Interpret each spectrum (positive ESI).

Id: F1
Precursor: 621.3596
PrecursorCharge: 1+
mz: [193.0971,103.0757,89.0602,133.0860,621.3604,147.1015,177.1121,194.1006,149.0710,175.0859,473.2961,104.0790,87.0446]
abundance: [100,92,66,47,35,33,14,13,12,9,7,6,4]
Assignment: Fragments with one fitting formula: 103.0757 C5H11O2+, 89.0602 C4H9O2+. Commonly read as 89.0602 (polyethylene glycol unit), though other structures fit. Tentative formulas, best first: C29H53N2O12+ (81% of fragment height). Observed at 3.1 min.

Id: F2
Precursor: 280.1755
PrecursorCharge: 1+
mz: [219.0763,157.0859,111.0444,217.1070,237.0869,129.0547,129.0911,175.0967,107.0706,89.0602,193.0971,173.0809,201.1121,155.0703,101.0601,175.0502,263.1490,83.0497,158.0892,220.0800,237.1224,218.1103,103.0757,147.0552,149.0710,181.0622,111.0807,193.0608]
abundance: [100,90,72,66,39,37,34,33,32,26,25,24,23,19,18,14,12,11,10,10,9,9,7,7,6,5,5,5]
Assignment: C12H26NO6+; most likely C12H22O6 as [M+NH4]+. No structure assigned. Observed at 3.1 min.
Ranked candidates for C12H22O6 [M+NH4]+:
CCOC(=O)CCCCC(=O)OCCOCCO (in silico) (0.18)
something else (0.82)
Assigned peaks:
263.1490 C12H23O6+
217.1070 C10H17O5+
201.1121 C10H17O4+
175.0967 C8H15O4+
129.0911 C7H13O2+
129.0547 C6H9O3+
111.0807 C7H11O+
111.0444 C6H7O2+
107.0706 C4H11O3+
103.0757 C5H11O2+
101.0601 C5H9O2+
89.0602 C4H9O2+
83.0497 C5H7O+

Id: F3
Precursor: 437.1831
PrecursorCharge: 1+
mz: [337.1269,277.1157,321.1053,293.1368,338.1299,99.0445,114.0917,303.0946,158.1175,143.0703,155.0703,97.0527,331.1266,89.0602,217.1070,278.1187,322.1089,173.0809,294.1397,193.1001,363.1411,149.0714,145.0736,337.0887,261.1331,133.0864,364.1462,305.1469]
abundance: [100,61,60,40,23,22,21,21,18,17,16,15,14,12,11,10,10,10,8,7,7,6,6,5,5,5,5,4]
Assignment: Fragments with one fitting formula: 114.0917 C6H12NO+, 99.0445 C5H7O2+, 89.0602 C4H9O2+. Observed at 3.2 min.

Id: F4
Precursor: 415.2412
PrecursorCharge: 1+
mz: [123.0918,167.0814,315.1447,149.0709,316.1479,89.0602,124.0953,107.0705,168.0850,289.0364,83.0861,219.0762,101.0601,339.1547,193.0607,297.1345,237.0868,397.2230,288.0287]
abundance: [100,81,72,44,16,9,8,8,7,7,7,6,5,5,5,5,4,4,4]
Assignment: Fragments with one fitting formula: 123.0918 C7H11N2+, 107.0705 C4H11O3+, 101.0601 C5H9O2+, 89.0602 C4H9O2+, 83.0861 C6H11+. Tentative formulas, best first: C19H32N6NaO3+ (78% of fragment height). Observed at 3.2 min.

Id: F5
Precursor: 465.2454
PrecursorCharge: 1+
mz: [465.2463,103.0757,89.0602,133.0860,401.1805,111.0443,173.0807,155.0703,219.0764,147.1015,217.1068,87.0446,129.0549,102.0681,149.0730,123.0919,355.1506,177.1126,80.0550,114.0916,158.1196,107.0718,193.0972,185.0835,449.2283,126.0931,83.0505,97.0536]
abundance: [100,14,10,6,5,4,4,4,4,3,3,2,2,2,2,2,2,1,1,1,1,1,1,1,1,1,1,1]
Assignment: C20H42KO9+; most likely C20H42O9 as [M+K]+. No structure assigned. Class: Organooxygen compounds. Another ion of the same compound would help confirm this. Observed at 3.5 min.
Assigned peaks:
465.2463 C20H42KO9+ precursor
217.1068 C10H17O5+
177.1126 C8H17O4+
173.0807 C8H13O4+
149.0730 C8H14K+
147.1015 C7H15O3+
133.0860 C6H13O3+
129.0549 C6H9O3+
111.0443 C6H7O2+
103.0757 C5H11O2+
89.0602 C4H9O2+
87.0446 C4H7O2+

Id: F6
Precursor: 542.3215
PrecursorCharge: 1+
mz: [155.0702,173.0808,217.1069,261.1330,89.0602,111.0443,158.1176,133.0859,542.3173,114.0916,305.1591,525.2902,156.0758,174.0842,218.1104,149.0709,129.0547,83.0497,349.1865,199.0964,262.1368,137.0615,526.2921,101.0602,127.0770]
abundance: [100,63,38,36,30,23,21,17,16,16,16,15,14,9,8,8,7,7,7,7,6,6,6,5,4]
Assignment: Fragments with one fitting formula: 101.0602 C5H9O2+, 89.0602 C4H9O2+, 83.0497 C5H7O+. Commonly read as 89.0602 (polyethylene glycol unit), though other structures fit. Observed at 3.5 min.

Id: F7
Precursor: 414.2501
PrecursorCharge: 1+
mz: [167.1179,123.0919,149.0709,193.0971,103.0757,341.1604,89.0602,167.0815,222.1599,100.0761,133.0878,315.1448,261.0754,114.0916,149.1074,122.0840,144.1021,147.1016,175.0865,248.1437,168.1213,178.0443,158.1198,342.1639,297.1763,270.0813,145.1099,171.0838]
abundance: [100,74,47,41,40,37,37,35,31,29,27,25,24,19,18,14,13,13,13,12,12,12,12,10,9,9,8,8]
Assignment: Fragments with one fitting formula: 149.1074 C9H13N2+, 123.0919 C7H11N2+, 103.0757 C5H11O2+, 100.0761 C5H10NO+, 89.0602 C4H9O2+. Commonly read as 89.0602 (polyethylene glycol unit), though other structures fit. Observed at 3.6 min.

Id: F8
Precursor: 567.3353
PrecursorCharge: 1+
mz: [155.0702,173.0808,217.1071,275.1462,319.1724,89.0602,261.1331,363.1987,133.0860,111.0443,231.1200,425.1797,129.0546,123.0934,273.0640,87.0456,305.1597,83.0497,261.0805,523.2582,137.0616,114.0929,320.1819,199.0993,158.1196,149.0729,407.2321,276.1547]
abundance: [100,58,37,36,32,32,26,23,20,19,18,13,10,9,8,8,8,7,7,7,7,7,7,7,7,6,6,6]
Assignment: Tentative composition C27H51O12+. Observed at 3.6 min.
Ranked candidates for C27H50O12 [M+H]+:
CCCCCCC(=O)OCCOCCOCCOCCOCCOCCOCCOC(=O)CCCCC(=O)O (0.38)
something else (0.62)
Assigned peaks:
305.1597 C14H25O7+
261.1331 C12H21O6+
217.1071 C10H17O5+
173.0808 C8H13O4+
133.0860 C6H13O3+
129.0546 C6H9O3+
111.0443 C6H7O2+
89.0602 C4H9O2+
83.0497 C5H7O+

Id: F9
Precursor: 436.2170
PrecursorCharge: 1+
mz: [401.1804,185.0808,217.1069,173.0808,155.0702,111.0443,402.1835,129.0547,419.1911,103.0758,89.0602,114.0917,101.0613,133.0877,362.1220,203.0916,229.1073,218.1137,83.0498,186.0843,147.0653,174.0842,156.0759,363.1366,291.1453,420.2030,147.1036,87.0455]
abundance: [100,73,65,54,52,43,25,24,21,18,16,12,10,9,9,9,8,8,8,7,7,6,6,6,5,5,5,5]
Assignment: C19H34NO10+; most likely C19H30O10 as [M+NH4]+. No structure assigned. Observed at 3.6 min.
Assigned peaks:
419.1911 C19H31O10+
401.1804 C19H29O9+
291.1453 C13H23O7+
229.1073 C11H17O5+
217.1069 C10H17O5+
203.0916 C9H15O5+
185.0808 C9H13O4+
173.0808 C8H13O4+
147.0653 C6H11O4+
129.0547 C6H9O3+
111.0443 C6H7O2+
103.0758 C5H11O2+
89.0602 C4H9O2+
83.0498 C5H7O+

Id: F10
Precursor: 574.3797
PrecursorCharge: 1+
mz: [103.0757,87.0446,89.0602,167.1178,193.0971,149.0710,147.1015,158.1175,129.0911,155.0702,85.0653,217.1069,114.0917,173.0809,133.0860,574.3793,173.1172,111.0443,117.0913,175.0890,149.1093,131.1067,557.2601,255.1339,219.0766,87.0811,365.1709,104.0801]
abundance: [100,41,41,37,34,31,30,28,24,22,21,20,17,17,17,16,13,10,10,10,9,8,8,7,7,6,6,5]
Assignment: Tentative composition C26H56NO12+. Observed at 3.7 min.
Assigned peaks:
574.3793 C26H56NO12+ precursor
217.1069 C10H17O5+
173.1172 C9H17O3+
173.0809 C8H13O4+
158.1175 C8H16NO2+
147.1015 C7H15O3+
133.0860 C6H13O3+
131.1067 C7H15O2+
129.0911 C7H13O2+
117.0913 C6H13O2+
111.0443 C6H7O2+
103.0757 C5H11O2+
89.0602 C4H9O2+
87.0811 C5H11O+
87.0446 C4H7O2+
85.0653 C5H9O+

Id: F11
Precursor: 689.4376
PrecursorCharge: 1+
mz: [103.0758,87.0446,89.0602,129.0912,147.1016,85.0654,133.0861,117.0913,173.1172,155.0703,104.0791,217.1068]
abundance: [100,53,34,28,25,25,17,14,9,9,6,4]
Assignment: Fragments with one fitting formula: 103.0758 C5H11O2+, 89.0602 C4H9O2+, 87.0446 C4H7O2+, 85.0654 C5H9O+. Commonly read as 89.0602 (polyethylene glycol unit), though other structures fit. Tentative formulas, best first: C38H61N2O9+ (89% of fragment height). Observed at 3.7 min.

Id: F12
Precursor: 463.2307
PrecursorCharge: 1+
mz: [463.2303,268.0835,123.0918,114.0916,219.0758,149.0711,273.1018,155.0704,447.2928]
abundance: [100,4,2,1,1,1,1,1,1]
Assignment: Tentative composition C20H40KO9+. Another ion of the same compound would help confirm this. Observed at 3.8 min.

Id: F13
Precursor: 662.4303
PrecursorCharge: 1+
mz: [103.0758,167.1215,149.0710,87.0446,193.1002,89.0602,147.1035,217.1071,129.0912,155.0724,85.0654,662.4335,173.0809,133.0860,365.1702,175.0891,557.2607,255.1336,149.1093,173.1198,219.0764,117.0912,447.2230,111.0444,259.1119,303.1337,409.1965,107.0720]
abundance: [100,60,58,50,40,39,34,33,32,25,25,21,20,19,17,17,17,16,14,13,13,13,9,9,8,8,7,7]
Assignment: C30H64NO14+; most likely C30H60O14 as [M+NH4]+. No structure assigned. A better scan would help confirm this. Observed at 3.8 min.
Ranked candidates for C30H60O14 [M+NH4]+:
C=CCOCCOCCOCCOCCOCCOCCOCCOCCOCCOCCOCCOCCOCCOC (0.30)
COCCOCCOCCOCCOCCOCCOCCOCCOCCOCCOCCOCCOC1CCCCO1 (0.09)
COCCOCCOCCOCCOCCOCCOCCOCCOCCOCCOCCOCCC(=O)OC(C)(C)C (0.04)
C=COCCCOCCOCCOCCOCCOCCOCCOCCOCCOCCOCCOCCOCCOC (0.03)
something else (0.54)
Assigned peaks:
662.4335 C30H64NO14+ precursor
259.1119 C19H15O+
217.1071 C10H17O5+
173.1198 C12H15N+•
173.0809 C8H13O4+
133.0860 C6H13O3+
129.0912 C7H13O2+
117.0912 C6H13O2+
111.0444 C6H7O2+
103.0758 C5H11O2+
89.0602 C4H9O2+
87.0446 C4H7O2+
85.0654 C5H9O+

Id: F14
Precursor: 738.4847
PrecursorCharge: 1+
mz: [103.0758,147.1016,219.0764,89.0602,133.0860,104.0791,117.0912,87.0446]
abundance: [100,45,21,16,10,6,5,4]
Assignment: Fragments with one fitting formula: 103.0758 C5H11O2+, 89.0602 C4H9O2+. Commonly read as 89.0602 (polyethylene glycol unit), though other structures fit. Observed at 3.8 min.

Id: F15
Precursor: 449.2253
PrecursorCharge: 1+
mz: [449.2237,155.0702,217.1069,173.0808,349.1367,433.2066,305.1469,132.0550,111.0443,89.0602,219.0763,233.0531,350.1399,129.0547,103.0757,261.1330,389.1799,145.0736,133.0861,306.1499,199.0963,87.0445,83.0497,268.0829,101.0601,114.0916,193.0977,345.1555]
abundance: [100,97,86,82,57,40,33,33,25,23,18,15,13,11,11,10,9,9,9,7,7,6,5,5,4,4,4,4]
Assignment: Fragments with one fitting formula: 103.0757 C5H11O2+, 89.0602 C4H9O2+, 87.0445 C4H7O2+, 83.0497 C5H7O+. Commonly read as 89.0602 (polyethylene glycol unit), though other structures fit. Observed at 4.0 min.

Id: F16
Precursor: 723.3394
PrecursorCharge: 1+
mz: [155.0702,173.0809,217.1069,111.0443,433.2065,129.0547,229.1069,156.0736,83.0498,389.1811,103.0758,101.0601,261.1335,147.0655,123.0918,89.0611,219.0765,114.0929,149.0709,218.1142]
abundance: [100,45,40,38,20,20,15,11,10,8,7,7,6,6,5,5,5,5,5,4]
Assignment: Fragments with one fitting formula: 123.0918 C7H11N2+, 103.0758 C5H11O2+, 101.0601 C5H9O2+, 83.0498 C5H7O+. Observed at 4.0 min.

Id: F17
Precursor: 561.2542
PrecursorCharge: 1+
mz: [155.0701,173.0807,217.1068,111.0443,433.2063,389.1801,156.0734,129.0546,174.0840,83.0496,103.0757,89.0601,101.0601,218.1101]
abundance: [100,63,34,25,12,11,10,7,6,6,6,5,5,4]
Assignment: Fragments with one fitting formula: 103.0757 C5H11O2+, 89.0601 C4H9O2+, 83.0496 C5H7O+. Observed at 4.1 min.

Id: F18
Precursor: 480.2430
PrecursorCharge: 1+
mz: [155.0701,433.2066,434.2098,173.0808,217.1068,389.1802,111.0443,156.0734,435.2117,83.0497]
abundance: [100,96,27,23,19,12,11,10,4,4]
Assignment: Tentative composition C21H38NO11+. Observed at 4.1 min.
Assigned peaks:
433.2066 C20H33O10+
389.1802 C18H29O9+
217.1068 C10H17O5+
173.0808 C8H13O4+
111.0443 C6H7O2+
83.0497 C5H7O+

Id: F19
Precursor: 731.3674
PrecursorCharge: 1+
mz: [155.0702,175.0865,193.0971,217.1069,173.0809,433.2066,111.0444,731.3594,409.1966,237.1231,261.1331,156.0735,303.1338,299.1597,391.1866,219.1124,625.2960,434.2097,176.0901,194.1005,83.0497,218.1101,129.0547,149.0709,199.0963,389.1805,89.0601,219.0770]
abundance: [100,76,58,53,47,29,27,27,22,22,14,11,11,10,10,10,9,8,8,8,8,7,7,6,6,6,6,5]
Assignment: Fragments with one fitting formula: 111.0444 C6H7O2+, 89.0601 C4H9O2+, 83.0497 C5H7O+. Observed at 4.1 min.

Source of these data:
Source: Homo sapiens
MS platform: Q Exactive
Preparation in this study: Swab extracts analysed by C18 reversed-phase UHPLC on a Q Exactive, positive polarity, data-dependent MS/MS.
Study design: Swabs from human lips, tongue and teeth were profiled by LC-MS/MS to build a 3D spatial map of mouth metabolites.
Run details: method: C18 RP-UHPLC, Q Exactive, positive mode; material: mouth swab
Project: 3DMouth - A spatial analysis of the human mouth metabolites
